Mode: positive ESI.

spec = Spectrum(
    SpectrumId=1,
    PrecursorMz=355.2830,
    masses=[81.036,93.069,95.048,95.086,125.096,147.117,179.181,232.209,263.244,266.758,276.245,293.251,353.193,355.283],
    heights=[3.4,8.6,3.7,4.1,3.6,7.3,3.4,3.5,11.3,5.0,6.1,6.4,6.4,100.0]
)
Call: Ion formula probably C19H40NaO4+. Another ion of the same compound would help confirm this. It comes off at 5.3 min.

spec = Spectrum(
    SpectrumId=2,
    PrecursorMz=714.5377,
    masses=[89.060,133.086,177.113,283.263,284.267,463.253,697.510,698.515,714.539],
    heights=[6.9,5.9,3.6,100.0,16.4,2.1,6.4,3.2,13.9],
    ann=["C4H9O2+","C6H13O3+","","C18H35O2+","","","C36H73O12+ (NH3 lost)","","precursor"]
)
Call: [M+NH4]+ of C36H72O12; probably CCCCCCCCCCCCCCCC(=O)OCCOCCOCCOCCOCCOCCOCCOCCOCCOCCO or a near isomer. (p = 0.74). It comes off at 5.5 min.
Chance of each structure for C36H72O12 [M+NH4]+: 74% CCCCCCCCCCCCCCCC(=O)OCCOCCOCCOCCOCCOCCOCCOCCOCCOCCO | 26% not listed

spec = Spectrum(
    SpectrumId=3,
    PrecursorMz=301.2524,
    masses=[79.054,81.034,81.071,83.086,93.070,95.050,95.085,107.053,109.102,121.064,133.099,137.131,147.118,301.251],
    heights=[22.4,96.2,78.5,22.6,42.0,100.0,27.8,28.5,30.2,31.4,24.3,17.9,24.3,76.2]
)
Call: Fragments with one fitting formula: 95.050 C6H7O+, 93.070 C7H9+, 81.034 C5H5O+, 79.054 C6H7+. It comes off at 5.6 min.

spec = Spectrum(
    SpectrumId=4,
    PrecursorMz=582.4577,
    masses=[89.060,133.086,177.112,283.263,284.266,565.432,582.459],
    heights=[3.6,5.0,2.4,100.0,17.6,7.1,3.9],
    ann=["","C6H13O3+","","C18H35O2+","","C30H61O9+ (NH3 lost)","precursor"]
)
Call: Tentatively CCCCCCCCCCCCCCCC(=O)OCCOCCOCCOCCOCCOCCOCCO or a related isomer (C30H60O9, [M+NH4]+). Likely class: Fatty Acyls. (p = 0.53). It comes off at 5.7 min.
Chance of each structure for C30H60O9 [M+NH4]+: 44% CCCCCCCCCCCCCCCC(=O)OCCOCCOCCOCCOCCOCCOCCO | 56% not listed

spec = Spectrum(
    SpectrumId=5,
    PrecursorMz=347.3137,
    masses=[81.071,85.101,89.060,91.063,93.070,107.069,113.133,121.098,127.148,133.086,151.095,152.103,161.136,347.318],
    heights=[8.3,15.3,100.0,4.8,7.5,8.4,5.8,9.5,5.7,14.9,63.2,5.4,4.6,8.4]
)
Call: Fragments with one fitting formula: 133.086 C6H13O3+, 127.148 C9H19+, 93.070 C7H9+, 89.060 C4H9O2+, 85.101 C6H13+. Commonly read as 89.060 (polyethylene glycol unit), though other structures fit. It comes off at 5.7 min.

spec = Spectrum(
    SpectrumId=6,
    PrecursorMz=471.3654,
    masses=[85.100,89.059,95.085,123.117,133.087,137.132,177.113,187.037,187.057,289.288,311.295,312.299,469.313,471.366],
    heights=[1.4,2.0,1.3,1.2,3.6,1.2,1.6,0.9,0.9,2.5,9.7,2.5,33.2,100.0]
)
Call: Ion formula probably C25H52NaO6+. Another ion of the same compound would help confirm this. It comes off at 5.9 min.

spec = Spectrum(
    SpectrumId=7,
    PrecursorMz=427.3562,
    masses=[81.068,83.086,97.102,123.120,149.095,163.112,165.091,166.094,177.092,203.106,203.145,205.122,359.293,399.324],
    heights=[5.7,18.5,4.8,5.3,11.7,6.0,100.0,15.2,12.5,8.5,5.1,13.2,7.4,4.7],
    ann=["","C6H11+","C7H13+","","","C11H15O+","C10H13O2+","","C11H13O2+","C13H15O2+","","C13H17O2+","",""]
)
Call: Likely formula C29H46O2 ([M+H]+, ion C29H47O2+). (p = 0.75). It comes off at 5.9 min.
Chance of each structure for C29H46O2 [M+H]+: 45% CC(C)=CCCC(C)=CCCC(C)CCCC1(C)CCc2c(C)c(O)c(C)c(C)c2O1 | 7% C=CC(C(C)CCC=C(C)CCCC(C)C)C1(C)CCc2c(C)c(O)c(C)c(C)c2O1 | 6% CC(C)=CCCC(C)=CCCC(C)=CCCC(C)CCc1c(C)c(O)c(C)c(C)c1O | 42% not listed

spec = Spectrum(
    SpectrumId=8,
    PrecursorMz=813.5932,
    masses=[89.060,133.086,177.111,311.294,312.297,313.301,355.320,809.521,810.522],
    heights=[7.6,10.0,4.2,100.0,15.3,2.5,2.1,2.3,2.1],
    ann=["C4H9O2+","C6H13O3+","C8H17O4+","C20H39O2+","","","","",""]
)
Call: Tentatively CCCCCCCCCCCCCCCCCC(=O)OCCOCCOCCOCCOCCOCCOCCOCCOCCOCCOCCOCCO or a related isomer (C42H84O14, [M+H]+). (p = 0.68). It comes off at 6.0 min.
Chance of each structure for C42H84O14 [M+H]+: 68% CCCCCCCCCCCCCCCCCC(=O)OCCOCCOCCOCCOCCOCCOCCOCCOCCOCCOCCOCCO | 32% not listed

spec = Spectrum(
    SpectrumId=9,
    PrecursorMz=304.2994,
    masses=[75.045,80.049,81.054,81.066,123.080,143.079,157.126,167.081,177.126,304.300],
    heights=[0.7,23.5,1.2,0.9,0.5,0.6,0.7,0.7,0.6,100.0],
    ann=["","C5H6N+","","","","","","","","precursor"]
)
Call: Composition C21H38N+; not identified further. A better scan would help confirm this. (p = 0.94). It comes off at 6.1 min.

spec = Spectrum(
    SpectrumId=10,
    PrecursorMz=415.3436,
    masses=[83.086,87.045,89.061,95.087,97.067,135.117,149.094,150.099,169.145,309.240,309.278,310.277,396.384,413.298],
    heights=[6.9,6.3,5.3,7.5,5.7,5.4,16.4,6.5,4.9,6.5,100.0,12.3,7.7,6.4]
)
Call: Fragments with one fitting formula: 135.117 C10H15+, 83.086 C6H11+. It comes off at 6.2 min.

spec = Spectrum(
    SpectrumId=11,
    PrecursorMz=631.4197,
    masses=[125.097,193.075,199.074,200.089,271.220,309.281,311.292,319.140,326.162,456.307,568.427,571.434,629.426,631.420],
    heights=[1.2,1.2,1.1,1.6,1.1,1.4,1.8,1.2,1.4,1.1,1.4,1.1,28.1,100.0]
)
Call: Likely formula C32H62O10 ([M+Na]+, ion C32H62NaO10+). What was isolated is the M+2 isotope of that ion. (p = 0.79). It comes off at 6.4 min.

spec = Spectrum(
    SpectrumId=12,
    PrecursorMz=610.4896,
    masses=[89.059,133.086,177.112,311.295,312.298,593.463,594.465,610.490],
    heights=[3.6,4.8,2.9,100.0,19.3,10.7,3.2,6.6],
    ann=["","","","C20H39O2+","","C32H65O9+ (NH3 lost)","","precursor"]
)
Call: Tentatively CCCCCCCCCCCCCCCCCC(=O)OCCOCCOCCOCCOCCOCCOCCO or a related isomer (C32H64O9, [M+NH4]+). (p = 0.58). It comes off at 6.4 min.
Chance of each structure for C32H64O9 [M+NH4]+: 58% CCCCCCCCCCCCCCCCCC(=O)OCCOCCOCCOCCOCCOCCOCCO | 42% not listed

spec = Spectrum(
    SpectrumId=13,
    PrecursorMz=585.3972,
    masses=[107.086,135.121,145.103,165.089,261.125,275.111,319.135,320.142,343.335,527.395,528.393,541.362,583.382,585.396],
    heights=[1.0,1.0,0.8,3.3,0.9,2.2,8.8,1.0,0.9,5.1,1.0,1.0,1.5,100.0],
    ann=["C8H11+","","","C8H14NaO2+","","C10H20NaO7+","C12H24NaO8+","","","C30H55O7+ (H3NaO2 lost)","","","","precursor"]
)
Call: Tentatively CCCCCCCCCCCCCCCCCC(=O)OCCOCCOCCOCCOCCOCC(=O)O or a related isomer (C30H58O9, [M+Na]+). (p = 0.66). It comes off at 6.4 min.
Chance of each structure for C30H58O9 [M+Na]+: 66% CCCCCCCCCCCCCCCCCC(=O)OCCOCCOCCOCCOCCOCC(=O)O | 34% not listed

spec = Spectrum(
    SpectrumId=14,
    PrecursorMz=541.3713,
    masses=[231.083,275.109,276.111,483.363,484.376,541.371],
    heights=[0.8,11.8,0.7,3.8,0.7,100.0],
    ann=["C8H16NaO6+","C10H20NaO7+","","","","precursor"]
)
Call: Tentatively CCCCCCCCCCCCCCCCCC(=O)OCCOCCOCCOCCOCC(=O)O or a related isomer (C28H54O8, [M+Na]+). Likely class: Carboxylic acids and derivatives. (p = 0.52). It comes off at 6.5 min.
Chance of each structure for C28H54O8 [M+Na]+: 46% CCCCCCCCCCCCCCCCCC(=O)OCCOCCOCCOCCOCC(=O)O | 54% not listed

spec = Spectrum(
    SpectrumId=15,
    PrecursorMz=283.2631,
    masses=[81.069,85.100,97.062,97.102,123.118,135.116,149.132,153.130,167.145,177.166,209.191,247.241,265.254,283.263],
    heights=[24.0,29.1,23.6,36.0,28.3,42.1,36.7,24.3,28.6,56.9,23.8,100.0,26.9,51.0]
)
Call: Composition C18H35O2+; not identified further. It comes off at 6.5 min.

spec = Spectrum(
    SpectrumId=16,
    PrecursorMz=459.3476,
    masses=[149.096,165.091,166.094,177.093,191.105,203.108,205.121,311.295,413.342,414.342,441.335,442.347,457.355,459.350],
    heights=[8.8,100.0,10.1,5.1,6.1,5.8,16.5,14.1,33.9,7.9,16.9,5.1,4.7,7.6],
    ann=["C10H13O+","C10H13O2+","","","","","","C20H39O2+ (C9H8O2 lost)","C28H45O2+ (CH2O2 lost)","","C29H45O3+ (H2O lost)","","","precursor"]
)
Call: Likely formula C29H46O4 ([M+H]+, ion C29H47O4+). (p = 0.86). It comes off at 6.6 min.

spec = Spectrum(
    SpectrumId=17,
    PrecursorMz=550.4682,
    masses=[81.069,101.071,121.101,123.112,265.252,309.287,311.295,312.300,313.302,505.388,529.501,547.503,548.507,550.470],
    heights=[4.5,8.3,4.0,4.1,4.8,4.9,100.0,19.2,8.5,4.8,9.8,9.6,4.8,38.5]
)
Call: Composition C30H64NO7+; not identified further. A better scan would help confirm this. Some main peaks are unassigned, so the spectrum may be mixed. It comes off at 6.6 min.

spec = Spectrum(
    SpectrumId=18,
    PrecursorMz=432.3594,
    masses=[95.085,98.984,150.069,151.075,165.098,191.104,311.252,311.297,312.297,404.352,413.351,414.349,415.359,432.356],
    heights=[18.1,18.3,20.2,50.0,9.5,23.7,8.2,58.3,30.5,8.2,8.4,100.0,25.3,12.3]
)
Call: Neutral losses: H2O to 414.349. Fragments with one fitting formula: 95.085 C7H11+. It comes off at 6.6 min.

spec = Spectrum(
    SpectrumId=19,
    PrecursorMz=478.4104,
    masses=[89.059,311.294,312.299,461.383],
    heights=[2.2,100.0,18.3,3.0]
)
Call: Composition C26H56NO6+; not identified further. Some main peaks are unassigned, so the spectrum may be mixed. It comes off at 6.7 min.

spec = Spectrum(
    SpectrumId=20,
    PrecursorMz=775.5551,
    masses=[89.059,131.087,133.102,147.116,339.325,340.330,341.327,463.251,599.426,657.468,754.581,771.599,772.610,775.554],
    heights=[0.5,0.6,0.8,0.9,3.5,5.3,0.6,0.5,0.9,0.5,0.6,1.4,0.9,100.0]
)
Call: Likely formula C40H80O12 ([M+Na]+, ion C40H80NaO12+). It comes off at 6.8 min.

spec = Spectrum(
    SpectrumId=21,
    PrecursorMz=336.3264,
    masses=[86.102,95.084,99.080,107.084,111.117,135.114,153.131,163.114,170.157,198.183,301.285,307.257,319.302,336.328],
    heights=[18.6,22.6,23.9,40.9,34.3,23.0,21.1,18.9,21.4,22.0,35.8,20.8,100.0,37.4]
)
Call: Ion formula probably C22H42NO+. A better scan would help confirm this. It comes off at 6.8 min.

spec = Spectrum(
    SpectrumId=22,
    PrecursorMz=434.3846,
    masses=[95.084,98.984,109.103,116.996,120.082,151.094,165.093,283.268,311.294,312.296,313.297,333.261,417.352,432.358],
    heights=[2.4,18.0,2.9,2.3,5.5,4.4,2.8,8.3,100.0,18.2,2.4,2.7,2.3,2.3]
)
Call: Composition C24H52NO5+; not identified further. Some main peaks are unassigned, so the spectrum may be mixed. It comes off at 6.8 min.

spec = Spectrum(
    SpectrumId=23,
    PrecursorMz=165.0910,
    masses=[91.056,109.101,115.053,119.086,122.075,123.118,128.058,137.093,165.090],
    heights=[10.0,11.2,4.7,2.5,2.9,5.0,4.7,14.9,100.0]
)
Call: Likely formula C10H12O2 ([M+H]+, ion C10H13O2+). It comes off at 6.9 min.

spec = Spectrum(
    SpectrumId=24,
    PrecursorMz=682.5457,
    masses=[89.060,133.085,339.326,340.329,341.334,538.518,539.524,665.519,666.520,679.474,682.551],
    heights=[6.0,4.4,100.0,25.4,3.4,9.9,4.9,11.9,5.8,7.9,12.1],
    ann=["","","C22H43O2+","","","C34H68NO3+ (C2H8O7 lost)","","C36H73O10+ (NH3 lost)","","","precursor"]
)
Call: Likely formula C36H72O10 ([M+NH4]+, ion C36H76NO10+). (p = 0.87). It comes off at 6.9 min.
Chance of each structure for C36H72O10 [M+NH4]+: 18% CCCCCCCCCCCCCCCCCCCC(=O)OCCOCCOCCOCCOCCOCCOCCOCCO (in silico) | 5% CCCCCCCCC=CCCCCCCCCOCCOCCOCCOCCOCCOCCOCCOCCOCCO | 77% not listed

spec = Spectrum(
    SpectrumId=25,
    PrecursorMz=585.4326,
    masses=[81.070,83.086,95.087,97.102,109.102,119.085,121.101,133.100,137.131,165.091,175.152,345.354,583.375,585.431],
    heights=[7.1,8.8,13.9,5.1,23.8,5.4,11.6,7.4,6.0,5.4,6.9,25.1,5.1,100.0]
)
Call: Fragments with one fitting formula: 165.091 C10H13O2+, 121.101 C9H13+, 119.085 C9H11+, 83.086 C6H11+, 81.070 C6H9+. It comes off at 7.0 min.

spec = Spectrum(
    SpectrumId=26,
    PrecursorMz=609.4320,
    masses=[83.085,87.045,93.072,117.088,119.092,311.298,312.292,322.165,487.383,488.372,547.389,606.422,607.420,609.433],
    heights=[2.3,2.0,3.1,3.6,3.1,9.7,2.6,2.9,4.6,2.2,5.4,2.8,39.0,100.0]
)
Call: Fragments with one fitting formula: 87.045 C4H7O2+, 83.085 C6H11+. It comes off at 7.1 min.

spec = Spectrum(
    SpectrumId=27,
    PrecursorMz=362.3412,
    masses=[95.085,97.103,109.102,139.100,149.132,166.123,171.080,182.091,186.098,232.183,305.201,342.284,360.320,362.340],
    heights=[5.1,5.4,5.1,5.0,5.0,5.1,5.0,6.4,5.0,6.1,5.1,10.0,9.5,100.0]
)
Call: Ion formula probably C24H44NO+. It comes off at 7.2 min.

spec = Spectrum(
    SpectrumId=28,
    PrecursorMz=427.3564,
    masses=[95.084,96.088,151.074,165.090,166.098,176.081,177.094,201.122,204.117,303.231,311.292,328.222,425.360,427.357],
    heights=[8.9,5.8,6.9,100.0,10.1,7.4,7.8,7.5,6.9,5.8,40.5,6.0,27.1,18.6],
    ann=["","","","C10H13O2+","C10H14O2+•","","","","","","","","","precursor"]
)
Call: Ion formula probably C29H47O2+. (p = 0.59). It comes off at 7.3 min.

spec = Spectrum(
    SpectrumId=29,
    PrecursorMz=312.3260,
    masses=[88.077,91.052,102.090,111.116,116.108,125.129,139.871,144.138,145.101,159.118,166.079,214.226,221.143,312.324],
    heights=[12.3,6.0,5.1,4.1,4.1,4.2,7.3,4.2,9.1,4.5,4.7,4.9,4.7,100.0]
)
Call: Ion formula probably C20H42NO+. The call may need more than this one scan. It comes off at 7.3 min.

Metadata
Source: Homo sapiens
Acquired on: maXis
Study design: Fecal samples from American Gut participants were profiled by untargeted LC-MS/MS to demonstrate feature-based molecular networking. Participants are grouped by how many types of plants they eat per week, and other lifestyle factors are recorded.
Preparation in this study: Fecal extracts analysed by untargeted LC-MS/MS on a Bruker maXis qTOF mass spectrometer.
Material: feces
Method: maXis qTOF LC-MS/MS
Plant types per week: fewer than 5
Project: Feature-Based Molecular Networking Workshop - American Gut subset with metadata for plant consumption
